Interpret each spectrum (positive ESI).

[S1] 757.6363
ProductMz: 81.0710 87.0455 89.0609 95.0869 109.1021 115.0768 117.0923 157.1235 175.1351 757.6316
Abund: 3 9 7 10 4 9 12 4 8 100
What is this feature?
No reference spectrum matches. Formula: undetermined. RT 426 s.

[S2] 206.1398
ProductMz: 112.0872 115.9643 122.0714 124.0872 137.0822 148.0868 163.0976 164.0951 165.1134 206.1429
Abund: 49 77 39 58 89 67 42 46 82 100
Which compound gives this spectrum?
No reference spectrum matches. Formula: undetermined. Small ions: 148.0868 C8H10N3+, 137.0822 C6H9N4+, 124.0872 C6H10N3+, 122.0714 C6H8N3+. RT 427 s.

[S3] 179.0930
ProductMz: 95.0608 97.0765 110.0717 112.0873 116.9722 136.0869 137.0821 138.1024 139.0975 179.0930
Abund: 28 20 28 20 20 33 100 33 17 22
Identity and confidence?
Likely formula C8H10N4O ([M+H]+, ion C8H11N4O+). RT 430 s.

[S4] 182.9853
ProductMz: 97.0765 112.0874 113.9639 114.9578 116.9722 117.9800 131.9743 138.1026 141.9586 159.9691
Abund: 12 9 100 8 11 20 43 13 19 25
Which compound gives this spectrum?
Likely inorganic or metal-containing ion. RT 430 s.

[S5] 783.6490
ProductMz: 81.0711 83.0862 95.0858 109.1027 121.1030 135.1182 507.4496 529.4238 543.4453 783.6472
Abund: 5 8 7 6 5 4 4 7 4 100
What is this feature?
Composition C48H88NaO6+; not identified further. Another ion of the same compound would help confirm this. RT 431 s.

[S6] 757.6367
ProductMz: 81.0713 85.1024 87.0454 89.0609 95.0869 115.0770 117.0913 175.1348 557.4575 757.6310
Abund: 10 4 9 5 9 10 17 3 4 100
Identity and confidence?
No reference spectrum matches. Formula: undetermined. Small ions: 117.0913 C6H13O2+. RT 432 s.

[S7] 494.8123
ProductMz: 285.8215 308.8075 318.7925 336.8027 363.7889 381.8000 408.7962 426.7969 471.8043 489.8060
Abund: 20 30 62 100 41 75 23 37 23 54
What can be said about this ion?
Likely inorganic or metal-containing ion. RT 432 s.

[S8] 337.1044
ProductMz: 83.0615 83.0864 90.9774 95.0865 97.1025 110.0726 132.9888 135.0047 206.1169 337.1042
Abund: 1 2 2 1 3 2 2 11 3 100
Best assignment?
Composition C18H18NaO5+; not identified further. This scan alone may not settle the call. RT 432 s.

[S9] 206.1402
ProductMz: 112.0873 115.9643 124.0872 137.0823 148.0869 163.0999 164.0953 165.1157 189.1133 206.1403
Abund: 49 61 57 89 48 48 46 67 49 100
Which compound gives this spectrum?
Assigned ions: 189.1133 C10H13N4+, 137.0823 C6H9N4+, 124.0872 C6H10N3+, 112.0873 C5H10N3+. Best ion formula, uncertain: C10H16N5+. RT 434 s.

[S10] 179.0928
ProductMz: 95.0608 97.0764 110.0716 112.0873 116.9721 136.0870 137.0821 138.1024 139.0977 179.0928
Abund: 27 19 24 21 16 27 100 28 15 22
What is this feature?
Likely formula C8H10N4O ([M+H]+, ion C8H11N4O+). RT 436 s.

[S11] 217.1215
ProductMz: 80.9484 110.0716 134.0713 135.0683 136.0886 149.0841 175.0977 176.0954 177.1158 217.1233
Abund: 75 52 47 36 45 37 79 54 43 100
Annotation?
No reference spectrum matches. Formula: undetermined. Small ions: 134.0713 C7H8N3+. RT 436 s.

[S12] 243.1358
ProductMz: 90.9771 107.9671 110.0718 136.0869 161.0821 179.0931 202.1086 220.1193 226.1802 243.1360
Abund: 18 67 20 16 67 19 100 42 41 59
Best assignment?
Composition C12H15N6+; not identified further. Another ion of the same compound would help confirm this. RT 436 s.

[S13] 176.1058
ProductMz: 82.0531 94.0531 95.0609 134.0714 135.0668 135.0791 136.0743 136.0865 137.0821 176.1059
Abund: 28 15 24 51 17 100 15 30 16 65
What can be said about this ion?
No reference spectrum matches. Formula: undetermined. Small ions: 137.0821 C6H9N4+, 136.0865 C7H10N3+, 134.0714 C7H8N3+. RT 437 s.

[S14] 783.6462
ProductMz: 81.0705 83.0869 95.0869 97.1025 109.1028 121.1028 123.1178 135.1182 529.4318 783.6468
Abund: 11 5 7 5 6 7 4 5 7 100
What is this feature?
Composition C48H88NaO6+; not identified further. Another ion of the same compound would help confirm this. RT 438 s.

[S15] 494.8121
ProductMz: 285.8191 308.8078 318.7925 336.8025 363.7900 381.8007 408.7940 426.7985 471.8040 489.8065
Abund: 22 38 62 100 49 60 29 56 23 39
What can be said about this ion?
Likely inorganic or metal-containing ion. RT 439 s.

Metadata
Listed for the study as a whole: Homo sapiens, environmental samples
MS platform: Orbitrap (Q-Exactive)
Study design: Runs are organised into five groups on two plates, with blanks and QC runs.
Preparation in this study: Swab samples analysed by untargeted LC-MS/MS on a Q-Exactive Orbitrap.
Material: swab
Accession: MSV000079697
